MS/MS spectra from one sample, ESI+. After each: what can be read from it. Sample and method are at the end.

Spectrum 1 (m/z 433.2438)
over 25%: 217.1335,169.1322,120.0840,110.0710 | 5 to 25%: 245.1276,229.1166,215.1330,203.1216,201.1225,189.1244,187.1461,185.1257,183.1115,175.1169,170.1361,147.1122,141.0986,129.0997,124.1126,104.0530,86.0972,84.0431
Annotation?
Ion formula probably C22H33N4O5+. RT 196 s.

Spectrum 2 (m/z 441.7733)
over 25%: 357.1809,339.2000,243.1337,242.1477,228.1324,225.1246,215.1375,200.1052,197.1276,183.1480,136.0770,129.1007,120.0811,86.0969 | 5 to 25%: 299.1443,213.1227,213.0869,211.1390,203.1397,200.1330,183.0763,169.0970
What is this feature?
Fragments with one fitting formula: 86.0969 C5H12N+. Commonly read as 86.0969 (leucine or isoleucine immonium), though other structures fit. No confident formula. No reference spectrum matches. RT 198 s.

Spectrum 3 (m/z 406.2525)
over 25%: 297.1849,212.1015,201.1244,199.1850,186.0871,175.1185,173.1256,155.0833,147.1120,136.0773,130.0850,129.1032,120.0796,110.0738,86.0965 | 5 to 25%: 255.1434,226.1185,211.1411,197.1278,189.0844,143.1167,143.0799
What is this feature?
Fragments with one fitting formula: 147.1120 C6H15N2O2+, 86.0965 C5H12N+. Commonly read as 86.0965 (leucine or isoleucine immonium), though other structures fit. No confident formula. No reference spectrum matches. RT 197 s.

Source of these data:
Species: Mus musculus
Acquired on: maXis
Method: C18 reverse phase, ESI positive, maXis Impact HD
Treatment: gavage of Tyrosocholic acid
Extract: methanol-water (7:3)
Background: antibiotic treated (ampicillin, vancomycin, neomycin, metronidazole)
Health: healthy
Material: ileum
Data set: Antibiotic Mice All Tissue
